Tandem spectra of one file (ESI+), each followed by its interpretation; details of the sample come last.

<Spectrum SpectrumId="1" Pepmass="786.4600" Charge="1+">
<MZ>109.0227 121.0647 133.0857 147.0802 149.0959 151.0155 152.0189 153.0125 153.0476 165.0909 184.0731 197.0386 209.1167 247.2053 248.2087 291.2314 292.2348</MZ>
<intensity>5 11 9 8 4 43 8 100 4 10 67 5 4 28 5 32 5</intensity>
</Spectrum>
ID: Small ions: 133.0857 C6H13O3+, 121.0647 C8H9O+. No formula scored well. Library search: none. Retention time: 16.2 min.

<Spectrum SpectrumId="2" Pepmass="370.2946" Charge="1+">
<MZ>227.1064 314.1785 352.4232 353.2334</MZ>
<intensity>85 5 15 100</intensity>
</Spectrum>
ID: Ion formula C21H40NO4+; adduct and structure open. This scan alone may not settle the call. Some main peaks are unassigned, so the spectrum may be mixed. Retention time: 16.5 min.

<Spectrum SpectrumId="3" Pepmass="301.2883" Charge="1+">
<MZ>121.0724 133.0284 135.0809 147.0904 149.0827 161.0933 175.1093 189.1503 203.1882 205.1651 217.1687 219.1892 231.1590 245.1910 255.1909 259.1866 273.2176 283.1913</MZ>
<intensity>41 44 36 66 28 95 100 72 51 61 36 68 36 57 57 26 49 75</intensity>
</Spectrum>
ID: Ion formula C22H37+; adduct and structure open. This scan alone may not settle the call. Some main peaks are unassigned, so the spectrum may be mixed. Retention time: 18.5 min.

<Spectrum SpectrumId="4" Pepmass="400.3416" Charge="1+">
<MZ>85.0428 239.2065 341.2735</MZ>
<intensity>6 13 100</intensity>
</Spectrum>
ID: Ion formula C23H46NO4+; adduct and structure open. Some main peaks are unassigned, so the spectrum may be mixed. Retention time: 17.2 min.

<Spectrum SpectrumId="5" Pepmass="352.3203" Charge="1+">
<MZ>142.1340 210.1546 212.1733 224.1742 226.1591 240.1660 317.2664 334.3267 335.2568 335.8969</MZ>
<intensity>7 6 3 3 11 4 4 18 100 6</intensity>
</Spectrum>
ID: Ion formula C22H42NO2+; adduct and structure open. This scan alone may not settle the call. Some main peaks are unassigned, so the spectrum may be mixed. Retention time: 18.3 min.

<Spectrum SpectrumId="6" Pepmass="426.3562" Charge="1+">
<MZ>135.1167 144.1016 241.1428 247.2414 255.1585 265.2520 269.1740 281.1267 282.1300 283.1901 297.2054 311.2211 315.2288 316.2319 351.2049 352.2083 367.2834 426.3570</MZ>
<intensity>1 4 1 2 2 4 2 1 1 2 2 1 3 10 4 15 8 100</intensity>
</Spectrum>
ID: Ion formula C25H48NO4+; adduct and structure open. Retention time: 17.8 min.

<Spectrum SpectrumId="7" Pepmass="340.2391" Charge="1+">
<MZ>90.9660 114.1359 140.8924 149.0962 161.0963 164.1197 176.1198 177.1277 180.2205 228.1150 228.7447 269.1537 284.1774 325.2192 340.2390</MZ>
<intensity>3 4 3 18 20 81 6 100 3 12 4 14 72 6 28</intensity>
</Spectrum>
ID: Neutral losses: C4H8 to 284.1774. Small ions: 149.0962 C10H13O+. Formula candidates: C19H35NO2P+ 0.13. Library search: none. Retention time: 21.4 min.

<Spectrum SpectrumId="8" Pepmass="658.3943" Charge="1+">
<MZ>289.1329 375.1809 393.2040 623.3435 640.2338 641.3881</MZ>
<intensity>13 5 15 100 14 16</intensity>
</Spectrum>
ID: Ion formula C37H56NO9+; adduct and structure open. This scan alone may not settle the call. Retention time: 18.9 min.

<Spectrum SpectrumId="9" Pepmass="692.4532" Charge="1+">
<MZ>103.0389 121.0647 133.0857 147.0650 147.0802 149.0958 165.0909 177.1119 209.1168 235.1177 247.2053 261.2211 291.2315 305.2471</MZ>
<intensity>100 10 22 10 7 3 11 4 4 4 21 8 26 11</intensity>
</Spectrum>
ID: Tentative composition C35H66NO12+. This spectrum alone may not be enough to confirm it. Confidence 0.55. Retention time: 15.8 min.
Peak formulas, by exact mass: 305.2471 = C20H33O2+; 291.2315 = C19H31O2+; 261.2211 = C18H29O+; 247.2053 = C17H27O+; 165.0909 = C10H13O2+; 147.0802 = C10H11O+; 147.0650 = C6H11O4+; 133.0857 = C6H13O3+; 121.0647 = C8H9O+; 103.0389 = C4H7O3+
Possible structures for C35H62O12 [M+NH4]+ (probability): CCCCCCCCCc1ccc(OCCOCCOCCOCCOCCOCCOCCOCCOCCOCC(=O)O)cc1, p=0.26; CCC(C)CCC(CC)c1ccc(OCCOCCOCCOCCOCCOCCOCCOCCOCCOCC(=O)O)cc1, p=0.03; not listed, p=0.71

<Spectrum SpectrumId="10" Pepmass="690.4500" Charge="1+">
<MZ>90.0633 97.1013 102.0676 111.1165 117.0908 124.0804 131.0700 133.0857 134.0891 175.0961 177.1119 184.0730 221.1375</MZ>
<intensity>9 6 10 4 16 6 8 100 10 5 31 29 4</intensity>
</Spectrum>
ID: Small ions: 133.0857 C6H13O3+, 131.0700 C6H11O3+, 117.0908 C6H13O2+, 97.1013 C7H13+. Possible markers: 133.0857 (polyethylene glycol unit). No formula scored well. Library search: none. Retention time: 19.6 min.

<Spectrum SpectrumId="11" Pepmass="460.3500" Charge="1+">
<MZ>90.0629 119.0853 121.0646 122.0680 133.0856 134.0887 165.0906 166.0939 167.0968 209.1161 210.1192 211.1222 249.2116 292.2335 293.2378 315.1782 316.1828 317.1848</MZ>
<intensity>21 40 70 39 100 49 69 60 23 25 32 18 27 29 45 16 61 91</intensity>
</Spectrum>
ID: Small ions: 133.0856 C6H13O3+, 121.0646 C8H9O+, 119.0853 C9H11+. Possible markers: 133.0856 (polyethylene glycol unit). No formula scored well. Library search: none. Retention time: 16.1 min.

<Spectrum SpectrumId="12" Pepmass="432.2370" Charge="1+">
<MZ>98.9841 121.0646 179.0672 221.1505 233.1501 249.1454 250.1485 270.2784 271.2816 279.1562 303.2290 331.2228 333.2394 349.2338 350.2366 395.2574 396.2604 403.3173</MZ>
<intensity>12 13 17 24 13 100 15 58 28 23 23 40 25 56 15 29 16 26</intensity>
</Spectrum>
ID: Neutral losses: HCl to 396.2604. Small ions: 121.0646 C8H9O+. No formula scored well. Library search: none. Retention time: 20.3 min.

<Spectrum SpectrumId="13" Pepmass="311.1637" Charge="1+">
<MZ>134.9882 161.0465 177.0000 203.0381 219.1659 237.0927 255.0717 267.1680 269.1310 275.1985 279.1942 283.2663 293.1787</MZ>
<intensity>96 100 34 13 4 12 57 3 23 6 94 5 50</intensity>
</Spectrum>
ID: Ion formula C20H23O3+; adduct and structure open. This scan alone may not settle the call. Some main peaks are unassigned, so the spectrum may be mixed. Retention time: 19.1 min.

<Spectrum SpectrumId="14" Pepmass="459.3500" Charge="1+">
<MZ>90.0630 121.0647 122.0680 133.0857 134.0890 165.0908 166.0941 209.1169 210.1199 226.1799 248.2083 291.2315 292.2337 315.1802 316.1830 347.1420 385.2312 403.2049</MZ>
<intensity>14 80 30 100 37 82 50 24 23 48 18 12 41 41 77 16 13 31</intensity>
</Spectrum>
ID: Small ions: 133.0857 C6H13O3+, 121.0647 C8H9O+. Possible markers: 133.0857 (polyethylene glycol unit). No formula scored well. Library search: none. Retention time: 16.6 min.

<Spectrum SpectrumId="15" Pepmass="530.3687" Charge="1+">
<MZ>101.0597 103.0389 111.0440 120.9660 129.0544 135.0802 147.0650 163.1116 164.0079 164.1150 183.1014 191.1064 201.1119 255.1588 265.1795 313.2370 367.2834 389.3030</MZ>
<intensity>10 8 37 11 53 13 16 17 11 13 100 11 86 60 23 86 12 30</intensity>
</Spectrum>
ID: Small ions: 163.1116 C11H15O+, 147.0650 C6H11O4+, 135.0802 C9H11O+, 129.0544 C6H9O3+, 111.0440 C6H7O2+, 103.0389 C4H7O3+, 101.0597 C5H9O2+. Formula candidates: C28H52NO8+ 0.30. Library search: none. Retention time: 19.3 min.

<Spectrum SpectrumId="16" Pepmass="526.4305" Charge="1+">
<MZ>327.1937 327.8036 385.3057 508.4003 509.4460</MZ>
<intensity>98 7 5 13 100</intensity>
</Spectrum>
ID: Ion formula C27H60NO8+; adduct and structure open. This scan alone may not settle the call. Some main peaks are unassigned, so the spectrum may be mixed. Retention time: 18.2 min.

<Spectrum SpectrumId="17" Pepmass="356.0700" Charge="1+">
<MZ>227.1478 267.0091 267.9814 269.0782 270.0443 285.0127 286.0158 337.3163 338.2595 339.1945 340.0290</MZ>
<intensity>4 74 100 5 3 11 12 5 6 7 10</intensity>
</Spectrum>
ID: Reads as inorganic or metal-containing ion. This scan alone may not settle the call. Confidence 0.58. Retention time: 19.7 min.

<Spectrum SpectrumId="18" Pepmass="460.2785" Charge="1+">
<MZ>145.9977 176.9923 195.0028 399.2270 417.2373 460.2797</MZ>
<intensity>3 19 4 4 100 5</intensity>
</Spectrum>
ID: Tentatively the lipid LPE O-16:1 (C21H44NO6P, [M+Na]+). Confidence 0.54. Retention time: 20.0 min.
Peak formulas, by exact mass: 460.2797 = precursor; 417.2373 = C19H39NaO6P+ (loss of C2H5N); 399.2270 = C19H37NaO5P+ (loss of C2H7NO); 176.9923 = C3H7NaO5P+

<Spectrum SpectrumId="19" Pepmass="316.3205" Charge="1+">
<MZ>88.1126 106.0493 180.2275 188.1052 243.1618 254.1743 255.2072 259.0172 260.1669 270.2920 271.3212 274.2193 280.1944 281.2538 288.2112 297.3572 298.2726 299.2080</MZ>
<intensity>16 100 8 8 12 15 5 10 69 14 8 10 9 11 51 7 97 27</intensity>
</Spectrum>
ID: Tentative composition C19H42NO2+. Retention time: 17.8 min.

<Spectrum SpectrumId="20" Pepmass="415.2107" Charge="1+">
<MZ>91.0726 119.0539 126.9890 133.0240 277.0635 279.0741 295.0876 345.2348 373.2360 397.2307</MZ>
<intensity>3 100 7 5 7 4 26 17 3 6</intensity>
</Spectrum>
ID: Tentative composition C24H31O6+. This ion alone may not settle the call. Retention time: 15.7 min.

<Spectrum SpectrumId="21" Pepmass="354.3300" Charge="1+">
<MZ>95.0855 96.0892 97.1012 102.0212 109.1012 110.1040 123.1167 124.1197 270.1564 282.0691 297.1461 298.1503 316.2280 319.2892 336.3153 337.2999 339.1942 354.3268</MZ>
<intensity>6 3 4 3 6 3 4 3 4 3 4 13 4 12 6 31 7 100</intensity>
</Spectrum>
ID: Small ions: 123.1167 C9H15+, 109.1012 C8H13+, 97.1012 C7H13+, 95.0855 C7H11+. No formula scored well. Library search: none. Retention time: 18.8 min.

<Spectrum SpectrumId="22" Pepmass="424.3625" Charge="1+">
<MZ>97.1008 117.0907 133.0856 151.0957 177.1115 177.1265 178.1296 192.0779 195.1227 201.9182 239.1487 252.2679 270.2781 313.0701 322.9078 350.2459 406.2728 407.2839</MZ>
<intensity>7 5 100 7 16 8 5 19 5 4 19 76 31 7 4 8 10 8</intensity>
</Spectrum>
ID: [M+NH4]+ of C22H46O6; probably Laureth-5, CCCCCCCCCCCCOCCOCCOCCOCCOCCO or a near isomer. Retention time: 17.8 min.

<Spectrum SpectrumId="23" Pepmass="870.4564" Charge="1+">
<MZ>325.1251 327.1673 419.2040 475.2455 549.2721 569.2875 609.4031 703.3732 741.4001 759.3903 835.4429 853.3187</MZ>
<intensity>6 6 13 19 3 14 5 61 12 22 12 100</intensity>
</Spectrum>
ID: Tentative composition C54H64NO9+. This scan alone may not settle the call. Confidence 0.82. Retention time: 16.3 min.
Peak formulas, by exact mass: 835.4429 = C54H61NO7+•; 741.4001 = C45H57O9+; 703.3732 = C41H53NO9+•; 569.2875 = C36H41O6+; 475.2455 = C30H35O5+; 419.2040 = C23H31O7+

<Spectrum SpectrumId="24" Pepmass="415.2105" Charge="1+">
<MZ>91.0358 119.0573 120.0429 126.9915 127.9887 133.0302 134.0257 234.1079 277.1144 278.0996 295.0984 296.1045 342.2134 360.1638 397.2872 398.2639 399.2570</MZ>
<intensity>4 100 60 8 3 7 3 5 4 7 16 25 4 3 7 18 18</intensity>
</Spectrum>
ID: Tentative composition C24H31O6+. This scan alone may not settle the call. Some main peaks are unassigned, so the spectrum may be mixed. Retention time: 16.9 min.

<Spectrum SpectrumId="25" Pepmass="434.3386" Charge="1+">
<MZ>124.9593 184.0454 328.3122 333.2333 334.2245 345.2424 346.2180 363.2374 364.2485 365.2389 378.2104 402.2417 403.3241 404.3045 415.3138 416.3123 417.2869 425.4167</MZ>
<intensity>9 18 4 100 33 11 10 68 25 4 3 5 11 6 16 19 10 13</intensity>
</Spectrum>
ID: Tentative composition C23H49NO4P+. This scan alone may not settle the call. Retention time: 18.7 min.

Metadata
Sample origin: Homo sapiens
Mass spectrometer: LTQ Orbitrap Velos
Preparation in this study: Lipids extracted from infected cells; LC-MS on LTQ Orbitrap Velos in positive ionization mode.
Strain: 2B4
Time: 0 h post-infection
Dose: MOI 5
Material: cells
Treatment: mock infection
Method: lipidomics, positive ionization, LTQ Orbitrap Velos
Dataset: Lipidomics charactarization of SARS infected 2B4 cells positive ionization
